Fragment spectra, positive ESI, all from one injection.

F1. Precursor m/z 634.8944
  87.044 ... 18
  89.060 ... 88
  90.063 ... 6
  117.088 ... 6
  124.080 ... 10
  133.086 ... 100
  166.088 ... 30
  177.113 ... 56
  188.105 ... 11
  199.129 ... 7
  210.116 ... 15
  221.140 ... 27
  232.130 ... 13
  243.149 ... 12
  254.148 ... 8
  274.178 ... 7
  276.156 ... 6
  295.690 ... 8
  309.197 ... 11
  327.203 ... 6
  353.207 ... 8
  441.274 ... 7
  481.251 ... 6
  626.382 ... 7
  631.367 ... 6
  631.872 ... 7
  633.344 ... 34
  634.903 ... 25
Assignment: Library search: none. No formula scored well. Fragments with one fitting formula: 89.060 C4H9O2+, 87.044 C4H7O2+. Often a marker: 89.060 (polyethylene glycol unit); isomers are possible. Observed at 218 s.

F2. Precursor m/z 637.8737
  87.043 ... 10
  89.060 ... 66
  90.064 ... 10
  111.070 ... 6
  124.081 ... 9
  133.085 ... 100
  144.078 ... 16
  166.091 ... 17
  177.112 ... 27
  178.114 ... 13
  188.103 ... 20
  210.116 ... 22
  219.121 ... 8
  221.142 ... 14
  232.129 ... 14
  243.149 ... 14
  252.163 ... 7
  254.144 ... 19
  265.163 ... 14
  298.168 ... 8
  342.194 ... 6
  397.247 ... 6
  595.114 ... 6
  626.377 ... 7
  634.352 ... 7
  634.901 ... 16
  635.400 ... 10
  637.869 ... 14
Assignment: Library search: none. No formula scored well. Fragments with one fitting formula: 89.060 C4H9O2+, 87.043 C4H7O2+. Often a marker: 89.060 (polyethylene glycol unit); isomers are possible. Observed at 219 s.

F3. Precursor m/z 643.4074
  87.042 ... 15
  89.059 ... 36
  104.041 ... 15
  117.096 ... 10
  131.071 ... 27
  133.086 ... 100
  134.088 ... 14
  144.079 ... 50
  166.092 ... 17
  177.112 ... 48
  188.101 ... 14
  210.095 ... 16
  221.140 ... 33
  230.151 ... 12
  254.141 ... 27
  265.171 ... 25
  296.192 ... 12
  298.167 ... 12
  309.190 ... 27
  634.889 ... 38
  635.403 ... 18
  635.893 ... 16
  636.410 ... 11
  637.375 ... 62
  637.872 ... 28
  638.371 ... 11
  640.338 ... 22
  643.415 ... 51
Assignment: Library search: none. No formula scored well. Fragments with one fitting formula: 89.059 C4H9O2+. Often a marker: 89.059 (polyethylene glycol unit); isomers are possible. Observed at 219 s.

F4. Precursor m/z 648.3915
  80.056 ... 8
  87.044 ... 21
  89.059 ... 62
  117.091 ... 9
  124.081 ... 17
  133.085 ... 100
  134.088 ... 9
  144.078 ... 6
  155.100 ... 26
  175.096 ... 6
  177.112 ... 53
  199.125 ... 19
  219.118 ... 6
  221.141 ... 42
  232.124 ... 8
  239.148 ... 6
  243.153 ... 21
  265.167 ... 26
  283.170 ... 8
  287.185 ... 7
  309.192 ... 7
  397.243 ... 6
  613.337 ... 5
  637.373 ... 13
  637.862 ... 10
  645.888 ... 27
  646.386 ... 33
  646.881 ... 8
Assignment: Best ion formula, uncertain: C32H58NO12+. This scan alone may not settle the call. (p = 0.79). Observed at 220 s.
Peak assignments: 87.044: C4H7O2+; 89.059: C4H9O2+; 117.091: C6H13O2+; 175.096: C8H15O4+; 221.141: C13H19NO2+•; 239.148: C10H23O6+; 265.167: C15H23NO3+•; 283.170: C19H23O2+; 287.185: C15H27O5+; 309.192: C14H29O7+; 397.243: C18H37O9+

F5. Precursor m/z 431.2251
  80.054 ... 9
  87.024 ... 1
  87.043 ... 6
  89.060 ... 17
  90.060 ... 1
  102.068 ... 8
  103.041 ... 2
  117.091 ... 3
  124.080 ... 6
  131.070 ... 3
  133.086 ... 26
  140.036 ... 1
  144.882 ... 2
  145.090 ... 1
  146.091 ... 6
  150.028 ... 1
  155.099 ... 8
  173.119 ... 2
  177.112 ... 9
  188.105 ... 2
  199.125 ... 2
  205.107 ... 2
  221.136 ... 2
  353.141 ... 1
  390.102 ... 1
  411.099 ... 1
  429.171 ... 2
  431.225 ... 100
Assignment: C19H36NaO9+; most likely C19H36O9 as [M+Na]+. No structure assigned. This ion alone may not settle the call. (p = 0.85). Observed at 221 s.
Peak assignments: 87.043: C4H7O2+; 89.060: C4H9O2+; 117.091: C6H13O2+; 131.070: C6H11O3+; 205.107: C9H17O5+; 431.225: precursor

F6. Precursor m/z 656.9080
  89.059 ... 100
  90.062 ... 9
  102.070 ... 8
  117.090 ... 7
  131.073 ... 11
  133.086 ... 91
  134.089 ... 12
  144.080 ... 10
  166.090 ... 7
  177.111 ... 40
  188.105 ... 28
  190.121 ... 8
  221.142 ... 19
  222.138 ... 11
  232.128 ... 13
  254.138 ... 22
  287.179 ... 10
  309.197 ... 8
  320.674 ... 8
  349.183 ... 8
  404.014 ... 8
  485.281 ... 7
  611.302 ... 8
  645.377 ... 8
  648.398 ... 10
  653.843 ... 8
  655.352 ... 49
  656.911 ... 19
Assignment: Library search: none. No formula scored well. Fragments with one fitting formula: 144.080 C10H10N+, 89.059 C4H9O2+. Often a marker: 89.059 (polyethylene glycol unit); isomers are possible. Observed at 221 s.

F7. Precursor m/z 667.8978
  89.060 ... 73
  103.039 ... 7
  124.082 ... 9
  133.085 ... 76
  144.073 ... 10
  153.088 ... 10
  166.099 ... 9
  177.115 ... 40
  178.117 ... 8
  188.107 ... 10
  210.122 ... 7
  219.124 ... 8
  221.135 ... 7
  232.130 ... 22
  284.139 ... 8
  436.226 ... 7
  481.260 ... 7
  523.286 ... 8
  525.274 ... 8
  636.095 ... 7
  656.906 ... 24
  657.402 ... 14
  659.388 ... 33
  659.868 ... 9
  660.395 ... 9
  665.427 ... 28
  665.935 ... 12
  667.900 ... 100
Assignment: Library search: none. No formula scored well. Fragments with one fitting formula: 103.039 C4H7O3+, 89.060 C4H9O2+. Often a marker: 89.060 (polyethylene glycol unit); isomers are possible. Observed at 221 s.

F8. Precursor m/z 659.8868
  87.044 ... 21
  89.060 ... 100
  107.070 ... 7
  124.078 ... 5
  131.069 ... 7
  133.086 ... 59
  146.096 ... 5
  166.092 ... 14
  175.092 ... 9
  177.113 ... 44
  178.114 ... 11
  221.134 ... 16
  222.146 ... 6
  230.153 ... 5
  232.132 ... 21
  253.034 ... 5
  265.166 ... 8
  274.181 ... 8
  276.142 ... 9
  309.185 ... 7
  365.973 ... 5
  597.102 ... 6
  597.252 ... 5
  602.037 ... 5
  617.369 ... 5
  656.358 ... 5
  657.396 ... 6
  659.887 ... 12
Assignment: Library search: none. No formula scored well. Fragments with one fitting formula: 146.096 C10H12N+, 107.070 C4H11O3+, 89.060 C4H9O2+, 87.044 C4H7O2+. Often a marker: 89.060 (polyethylene glycol unit); isomers are possible. Observed at 221 s.

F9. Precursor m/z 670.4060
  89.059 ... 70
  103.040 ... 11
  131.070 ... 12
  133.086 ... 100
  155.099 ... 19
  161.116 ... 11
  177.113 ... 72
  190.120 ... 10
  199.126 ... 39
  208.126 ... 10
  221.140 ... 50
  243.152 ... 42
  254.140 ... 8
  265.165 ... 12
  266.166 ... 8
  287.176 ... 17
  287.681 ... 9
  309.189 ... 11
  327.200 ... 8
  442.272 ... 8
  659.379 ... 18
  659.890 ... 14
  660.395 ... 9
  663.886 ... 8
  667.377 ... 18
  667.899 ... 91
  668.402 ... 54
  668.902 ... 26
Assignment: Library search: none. No formula scored well. Fragments with one fitting formula: 103.040 C4H7O3+, 89.059 C4H9O2+. Often a marker: 89.059 (polyethylene glycol unit); isomers are possible. Observed at 221 s.

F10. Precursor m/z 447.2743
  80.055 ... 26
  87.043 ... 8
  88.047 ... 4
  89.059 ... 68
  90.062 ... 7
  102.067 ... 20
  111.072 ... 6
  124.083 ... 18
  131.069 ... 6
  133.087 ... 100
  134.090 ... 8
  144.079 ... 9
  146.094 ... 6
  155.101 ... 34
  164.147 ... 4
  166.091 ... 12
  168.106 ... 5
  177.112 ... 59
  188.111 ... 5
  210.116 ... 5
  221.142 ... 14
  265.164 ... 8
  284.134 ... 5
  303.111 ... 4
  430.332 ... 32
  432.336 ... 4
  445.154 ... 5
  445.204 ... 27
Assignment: Best ion formula, uncertain: C26H39O6+. This scan alone may not settle the call. (p = 0.74). Observed at 221 s.
Peak assignments: 131.069: C6H11O3+; 265.164: C12H25O6+

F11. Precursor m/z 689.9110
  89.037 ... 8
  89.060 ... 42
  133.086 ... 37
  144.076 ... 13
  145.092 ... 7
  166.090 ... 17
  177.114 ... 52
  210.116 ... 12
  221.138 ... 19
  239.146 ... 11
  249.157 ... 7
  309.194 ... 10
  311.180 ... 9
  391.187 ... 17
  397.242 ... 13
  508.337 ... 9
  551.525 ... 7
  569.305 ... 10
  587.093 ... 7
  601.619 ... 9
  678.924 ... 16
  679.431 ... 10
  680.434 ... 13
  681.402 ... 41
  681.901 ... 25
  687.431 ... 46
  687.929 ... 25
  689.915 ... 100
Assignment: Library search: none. No formula scored well. Fragments with one fitting formula: 144.076 C5H10N3O2+, 89.060 C4H9O2+. Often a marker: 89.060 (polyethylene glycol unit); isomers are possible. Observed at 222 s.

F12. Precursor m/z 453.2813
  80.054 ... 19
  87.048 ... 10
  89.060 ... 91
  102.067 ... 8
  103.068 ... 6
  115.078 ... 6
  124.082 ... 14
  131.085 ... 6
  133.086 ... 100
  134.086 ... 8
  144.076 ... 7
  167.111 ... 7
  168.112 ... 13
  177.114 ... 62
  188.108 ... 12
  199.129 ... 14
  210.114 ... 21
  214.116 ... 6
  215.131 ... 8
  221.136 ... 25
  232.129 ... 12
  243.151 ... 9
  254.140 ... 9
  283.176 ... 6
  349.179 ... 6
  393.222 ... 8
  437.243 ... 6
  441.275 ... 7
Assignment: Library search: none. No formula scored well. Fragments with one fitting formula: 144.076 C5H10N3O2+, 131.085 C10H11+, 89.060 C4H9O2+. Often a marker: 89.060 (polyethylene glycol unit); isomers are possible. Observed at 222 s.

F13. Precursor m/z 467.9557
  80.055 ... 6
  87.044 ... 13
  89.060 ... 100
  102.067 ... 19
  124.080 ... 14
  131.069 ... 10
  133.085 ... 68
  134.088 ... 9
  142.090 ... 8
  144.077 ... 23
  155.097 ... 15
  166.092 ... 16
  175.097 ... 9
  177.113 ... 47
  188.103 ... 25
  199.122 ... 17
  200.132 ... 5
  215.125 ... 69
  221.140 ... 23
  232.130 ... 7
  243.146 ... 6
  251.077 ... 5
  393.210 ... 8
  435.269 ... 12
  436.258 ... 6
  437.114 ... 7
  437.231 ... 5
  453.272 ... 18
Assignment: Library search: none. No formula scored well. Fragments with one fitting formula: 89.060 C4H9O2+, 87.044 C4H7O2+. Often a marker: 89.060 (polyethylene glycol unit); isomers are possible. Observed at 223 s.

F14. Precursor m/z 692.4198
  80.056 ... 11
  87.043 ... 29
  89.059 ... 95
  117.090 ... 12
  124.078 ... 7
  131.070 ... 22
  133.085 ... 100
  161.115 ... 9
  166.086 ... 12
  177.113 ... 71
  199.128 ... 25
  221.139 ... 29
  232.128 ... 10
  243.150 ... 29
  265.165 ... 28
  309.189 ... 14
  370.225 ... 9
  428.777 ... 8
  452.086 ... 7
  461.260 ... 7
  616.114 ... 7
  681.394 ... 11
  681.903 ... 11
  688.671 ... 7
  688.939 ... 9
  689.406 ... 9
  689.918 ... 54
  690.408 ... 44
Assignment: Best ion formula, uncertain: C34H62NO13+. This scan alone may not settle the call. (p = 0.88). Observed at 223 s.
Peak assignments: 87.043: C4H7O2+; 89.059: C4H9O2+; 131.070: C6H11O3+; 166.086: C9H12NO2+; 221.139: C10H21O5+; 265.165: C12H25O6+; 309.189: C14H29O7+; 461.260: C19H41O12+

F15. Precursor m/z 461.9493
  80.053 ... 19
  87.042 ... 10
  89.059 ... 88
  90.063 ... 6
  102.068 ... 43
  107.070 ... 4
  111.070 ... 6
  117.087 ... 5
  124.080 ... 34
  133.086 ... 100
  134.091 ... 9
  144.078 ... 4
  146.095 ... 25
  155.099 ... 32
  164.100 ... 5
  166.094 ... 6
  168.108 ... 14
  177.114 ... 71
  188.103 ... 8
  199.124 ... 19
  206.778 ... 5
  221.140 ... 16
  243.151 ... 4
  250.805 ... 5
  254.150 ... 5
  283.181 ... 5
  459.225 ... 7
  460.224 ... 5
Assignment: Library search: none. No formula scored well. Fragments with one fitting formula: 89.059 C4H9O2+. Often a marker: 89.059 (polyethylene glycol unit); isomers are possible. Observed at 223 s.

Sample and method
Source: Homo sapiens
Instrument: maXis impact HD
Study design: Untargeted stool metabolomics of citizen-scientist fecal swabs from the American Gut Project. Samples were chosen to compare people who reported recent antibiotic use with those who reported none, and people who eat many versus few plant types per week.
Extract: 90% ethanol-water
Material: stool (fecal swab)
Method: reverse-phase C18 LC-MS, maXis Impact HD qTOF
Dataset: American Gut Phase 1 - Metabolomics
